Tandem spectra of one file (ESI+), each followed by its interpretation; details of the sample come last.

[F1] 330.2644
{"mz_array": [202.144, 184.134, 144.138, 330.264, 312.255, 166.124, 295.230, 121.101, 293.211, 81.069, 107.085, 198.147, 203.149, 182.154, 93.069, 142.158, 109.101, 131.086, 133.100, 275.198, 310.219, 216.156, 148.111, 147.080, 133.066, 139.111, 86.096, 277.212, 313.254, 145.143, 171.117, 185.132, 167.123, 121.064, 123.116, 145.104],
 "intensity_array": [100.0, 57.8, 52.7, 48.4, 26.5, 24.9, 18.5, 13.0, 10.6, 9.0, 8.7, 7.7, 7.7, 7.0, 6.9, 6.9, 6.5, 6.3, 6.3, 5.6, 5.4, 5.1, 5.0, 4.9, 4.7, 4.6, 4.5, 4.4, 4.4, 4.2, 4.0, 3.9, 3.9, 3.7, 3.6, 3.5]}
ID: The ion is C18H36NO4+. This scan alone may not settle the call. It comes off at 3.1 min.

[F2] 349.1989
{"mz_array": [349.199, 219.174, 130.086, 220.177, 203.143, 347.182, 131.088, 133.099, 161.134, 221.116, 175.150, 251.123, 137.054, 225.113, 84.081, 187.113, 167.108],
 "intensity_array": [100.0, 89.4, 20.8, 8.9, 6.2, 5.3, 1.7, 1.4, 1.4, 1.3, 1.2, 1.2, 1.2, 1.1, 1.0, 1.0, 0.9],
 "ann": ["precursor", "C15H23O+", "", "", "C14H19O+", "", "", "", "", "", "", "", "", "", "", "", ""]}
ID: Ion formula probably C20H29O5+. The call may need more than this one scan. (p = 0.58). It comes off at 3.1 min.

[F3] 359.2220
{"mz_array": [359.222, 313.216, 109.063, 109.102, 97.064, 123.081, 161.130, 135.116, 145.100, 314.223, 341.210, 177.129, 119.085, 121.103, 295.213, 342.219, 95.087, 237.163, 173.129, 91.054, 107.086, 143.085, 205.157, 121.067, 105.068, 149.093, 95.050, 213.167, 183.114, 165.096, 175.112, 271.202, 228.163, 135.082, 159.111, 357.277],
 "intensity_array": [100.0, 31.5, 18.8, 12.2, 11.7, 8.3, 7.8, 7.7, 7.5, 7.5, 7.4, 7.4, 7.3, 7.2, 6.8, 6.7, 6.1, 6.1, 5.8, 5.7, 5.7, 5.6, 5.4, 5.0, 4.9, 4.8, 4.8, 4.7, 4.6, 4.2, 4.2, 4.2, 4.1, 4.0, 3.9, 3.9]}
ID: Ion C22H31O4+, likely [M+H]+ of C22H30O4; structure open. It comes off at 3.1 min.

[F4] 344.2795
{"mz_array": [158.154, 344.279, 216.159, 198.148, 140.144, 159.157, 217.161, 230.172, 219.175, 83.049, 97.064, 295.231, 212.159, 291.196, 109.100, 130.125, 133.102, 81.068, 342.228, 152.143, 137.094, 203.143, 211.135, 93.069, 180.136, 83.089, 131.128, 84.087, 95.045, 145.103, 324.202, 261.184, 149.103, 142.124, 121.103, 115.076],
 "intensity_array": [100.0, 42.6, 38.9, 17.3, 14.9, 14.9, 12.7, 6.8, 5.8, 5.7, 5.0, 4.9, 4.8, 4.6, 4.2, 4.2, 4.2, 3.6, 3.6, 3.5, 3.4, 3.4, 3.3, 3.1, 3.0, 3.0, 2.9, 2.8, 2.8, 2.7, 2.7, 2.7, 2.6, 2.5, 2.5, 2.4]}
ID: Formula candidates: C19H38NO4+ (50% of fragment height). Top candidate: [M+H]+ of C19H37NO4. Assuming C19H38NO4+: fragments: 216.159 C11H22NO3+, 198.148 C11H20NO2+, 158.154 C9H20NO+, 140.144 C9H18N+, 109.100 C8H13+, 97.064 C6H9O+, 83.049 C5H7O+. It comes off at 3.1 min.

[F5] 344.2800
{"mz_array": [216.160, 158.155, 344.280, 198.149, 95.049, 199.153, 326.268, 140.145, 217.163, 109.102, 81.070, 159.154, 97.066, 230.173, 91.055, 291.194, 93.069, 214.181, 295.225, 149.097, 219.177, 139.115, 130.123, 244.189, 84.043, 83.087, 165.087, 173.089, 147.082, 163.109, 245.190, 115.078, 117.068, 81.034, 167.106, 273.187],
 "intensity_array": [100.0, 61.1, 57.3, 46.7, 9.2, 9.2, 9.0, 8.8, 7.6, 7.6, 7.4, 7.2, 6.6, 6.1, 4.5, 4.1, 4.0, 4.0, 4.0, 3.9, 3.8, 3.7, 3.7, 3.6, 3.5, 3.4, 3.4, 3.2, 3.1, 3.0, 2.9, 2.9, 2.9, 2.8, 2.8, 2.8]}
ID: Fragments with one fitting formula: 109.102 C8H13+, 95.049 C6H7O+, 81.070 C6H9+. It comes off at 3.1 min.

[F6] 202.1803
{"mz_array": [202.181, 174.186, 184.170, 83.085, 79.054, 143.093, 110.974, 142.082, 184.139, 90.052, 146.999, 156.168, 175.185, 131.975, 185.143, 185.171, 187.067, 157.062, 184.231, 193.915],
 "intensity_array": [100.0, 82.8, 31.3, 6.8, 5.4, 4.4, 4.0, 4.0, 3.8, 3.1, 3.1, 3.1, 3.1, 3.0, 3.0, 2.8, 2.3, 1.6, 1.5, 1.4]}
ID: The ion is C11H24NO2+. This scan alone may not settle the call. It comes off at 3.1 min.

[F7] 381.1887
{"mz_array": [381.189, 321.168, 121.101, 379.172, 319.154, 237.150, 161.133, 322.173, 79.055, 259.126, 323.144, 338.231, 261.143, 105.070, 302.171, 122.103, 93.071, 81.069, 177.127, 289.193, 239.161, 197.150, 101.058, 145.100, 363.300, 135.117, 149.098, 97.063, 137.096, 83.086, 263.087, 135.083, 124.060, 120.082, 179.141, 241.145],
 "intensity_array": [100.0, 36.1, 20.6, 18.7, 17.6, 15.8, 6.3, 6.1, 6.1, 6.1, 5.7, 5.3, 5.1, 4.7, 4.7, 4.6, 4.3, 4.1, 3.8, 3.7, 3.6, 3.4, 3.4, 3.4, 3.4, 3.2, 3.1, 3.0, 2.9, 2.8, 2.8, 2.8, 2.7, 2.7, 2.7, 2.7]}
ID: Ion C18H30NaO7+, likely [M+Na]+ of C18H30O7; structure open. It comes off at 3.1 min.

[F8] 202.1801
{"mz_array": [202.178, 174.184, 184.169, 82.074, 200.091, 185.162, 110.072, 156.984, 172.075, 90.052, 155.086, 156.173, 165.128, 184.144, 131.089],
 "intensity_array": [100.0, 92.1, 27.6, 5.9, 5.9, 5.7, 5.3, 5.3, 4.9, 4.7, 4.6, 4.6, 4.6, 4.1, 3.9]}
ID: Formula candidates: C11H24NO2+ (41% of fragment height). Top candidate: [M+H]+ of C11H23NO2. Assuming C11H24NO2+: fragments: 184.169 C11H22NO+, 174.184 C10H24NO+. Mass differences fit H2O to 184.169, CO to 174.184. It comes off at 3.1 min.

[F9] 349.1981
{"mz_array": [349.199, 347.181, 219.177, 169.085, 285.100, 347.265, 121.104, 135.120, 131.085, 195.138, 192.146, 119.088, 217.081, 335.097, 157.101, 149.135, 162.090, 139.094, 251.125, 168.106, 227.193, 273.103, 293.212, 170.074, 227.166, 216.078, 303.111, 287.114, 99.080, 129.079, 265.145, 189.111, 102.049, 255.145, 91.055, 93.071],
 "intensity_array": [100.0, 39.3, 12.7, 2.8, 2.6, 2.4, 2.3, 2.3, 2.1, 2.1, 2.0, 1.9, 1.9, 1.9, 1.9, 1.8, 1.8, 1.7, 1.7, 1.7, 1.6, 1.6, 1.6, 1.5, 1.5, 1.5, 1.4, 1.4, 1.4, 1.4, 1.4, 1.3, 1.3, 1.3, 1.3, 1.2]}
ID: Ion formula probably C18H30NaO5+. It comes off at 3.1 min.

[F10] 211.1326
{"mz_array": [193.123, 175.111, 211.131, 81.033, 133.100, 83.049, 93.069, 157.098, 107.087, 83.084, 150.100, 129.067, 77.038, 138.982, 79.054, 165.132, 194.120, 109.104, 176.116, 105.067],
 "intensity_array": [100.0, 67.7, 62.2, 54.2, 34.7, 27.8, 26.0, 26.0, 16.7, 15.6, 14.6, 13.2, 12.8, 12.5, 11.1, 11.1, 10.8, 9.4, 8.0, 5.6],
 "ann": ["", "C12H15O+", "precursor", "C5H5O+", "C10H13+", "C5H7O+", "C7H9+", "", "", "", "", "", "C6H5+", "", "C6H7+", "", "", "", "", ""]}
ID: Ion C12H19O3+, likely [M+H]+ of C12H18O3; structure open. (p = 0.80). It comes off at 3.1 min.
Candidates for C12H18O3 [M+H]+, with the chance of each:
  Jasmonic acid, CCC=CCC1C(=O)CCC1CC(=O)O 19%
  CC1C(=O)CCC2(C)C(=O)CCCC12O 5%
  none of these 76%

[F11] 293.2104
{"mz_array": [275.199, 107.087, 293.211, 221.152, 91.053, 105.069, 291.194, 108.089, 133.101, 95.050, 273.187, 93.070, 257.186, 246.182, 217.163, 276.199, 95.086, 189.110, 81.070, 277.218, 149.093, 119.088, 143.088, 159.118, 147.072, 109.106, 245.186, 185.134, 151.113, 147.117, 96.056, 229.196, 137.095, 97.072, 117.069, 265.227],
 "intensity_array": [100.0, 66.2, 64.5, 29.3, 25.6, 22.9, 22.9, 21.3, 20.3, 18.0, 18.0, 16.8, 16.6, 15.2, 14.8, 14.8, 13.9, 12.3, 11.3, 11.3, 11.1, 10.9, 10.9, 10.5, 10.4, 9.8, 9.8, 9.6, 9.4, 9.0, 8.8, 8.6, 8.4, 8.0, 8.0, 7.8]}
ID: The ion is C18H29O3+. It comes off at 3.2 min.

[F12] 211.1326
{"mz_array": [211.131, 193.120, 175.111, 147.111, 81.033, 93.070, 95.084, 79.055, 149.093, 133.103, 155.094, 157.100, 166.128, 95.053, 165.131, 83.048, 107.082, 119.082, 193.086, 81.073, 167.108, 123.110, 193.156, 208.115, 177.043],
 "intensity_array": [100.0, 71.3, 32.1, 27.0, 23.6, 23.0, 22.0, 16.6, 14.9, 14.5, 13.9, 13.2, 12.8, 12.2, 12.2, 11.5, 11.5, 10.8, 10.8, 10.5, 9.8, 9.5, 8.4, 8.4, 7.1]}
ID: Ion C12H19O3+, likely [M+H]+ of C12H18O3; structure open. It comes off at 3.2 min.

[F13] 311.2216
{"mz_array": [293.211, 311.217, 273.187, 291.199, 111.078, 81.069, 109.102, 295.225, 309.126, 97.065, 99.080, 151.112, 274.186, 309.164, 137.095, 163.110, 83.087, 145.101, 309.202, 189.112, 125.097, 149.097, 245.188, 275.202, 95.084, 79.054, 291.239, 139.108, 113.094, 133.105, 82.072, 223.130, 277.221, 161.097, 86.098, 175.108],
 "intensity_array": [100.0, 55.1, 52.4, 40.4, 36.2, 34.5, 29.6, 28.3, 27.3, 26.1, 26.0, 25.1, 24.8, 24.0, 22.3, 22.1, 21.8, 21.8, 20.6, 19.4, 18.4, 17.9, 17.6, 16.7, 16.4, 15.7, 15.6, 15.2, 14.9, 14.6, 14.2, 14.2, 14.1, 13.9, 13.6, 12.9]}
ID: Mass differences fit H2O to 293.211. Fragments with one fitting formula: 151.112 C10H15O+, 81.069 C6H9+, 79.054 C6H7+. It comes off at 3.2 min.

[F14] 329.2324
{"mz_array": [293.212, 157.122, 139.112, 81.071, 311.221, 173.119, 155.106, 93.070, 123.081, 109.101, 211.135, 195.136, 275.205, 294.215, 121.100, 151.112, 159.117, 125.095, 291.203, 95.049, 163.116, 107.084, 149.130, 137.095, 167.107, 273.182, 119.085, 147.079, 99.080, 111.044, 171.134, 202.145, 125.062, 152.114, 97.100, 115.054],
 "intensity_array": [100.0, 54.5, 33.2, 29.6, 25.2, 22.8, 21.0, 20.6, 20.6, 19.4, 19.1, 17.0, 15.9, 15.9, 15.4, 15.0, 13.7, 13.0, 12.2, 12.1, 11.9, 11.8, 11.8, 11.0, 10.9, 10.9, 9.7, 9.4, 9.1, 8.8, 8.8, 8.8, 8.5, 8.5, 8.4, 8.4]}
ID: Ion formula probably C18H33O5+. This ion alone may not settle the call. It comes off at 3.2 min.

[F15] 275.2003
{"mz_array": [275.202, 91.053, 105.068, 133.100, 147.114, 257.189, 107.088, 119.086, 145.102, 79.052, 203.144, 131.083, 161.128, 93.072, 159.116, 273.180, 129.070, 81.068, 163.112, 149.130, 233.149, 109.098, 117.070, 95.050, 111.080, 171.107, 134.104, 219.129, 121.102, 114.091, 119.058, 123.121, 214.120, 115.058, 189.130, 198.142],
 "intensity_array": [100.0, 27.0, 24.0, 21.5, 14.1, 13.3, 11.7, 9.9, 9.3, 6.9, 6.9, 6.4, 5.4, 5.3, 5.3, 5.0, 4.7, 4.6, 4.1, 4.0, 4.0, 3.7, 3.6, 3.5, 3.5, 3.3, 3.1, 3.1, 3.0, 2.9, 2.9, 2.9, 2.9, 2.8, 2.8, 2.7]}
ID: Mass differences fit H2O to 257.189. Fragments with one fitting formula: 159.116 C12H15+, 129.070 C10H9+, 121.102 C9H13+, 119.086 C9H11+, 117.070 C9H9+, 111.080 C7H11O+, 91.053 C7H7+. It comes off at 3.2 min.

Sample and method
Species: Homo sapiens
MS platform: maXis
Method: RP C18 LC-MS/MS positive, maXis qTOF
Material: feces (swab extract)
Extract: 90% ethanol
Study: AMG 500 antibiotics 09222016
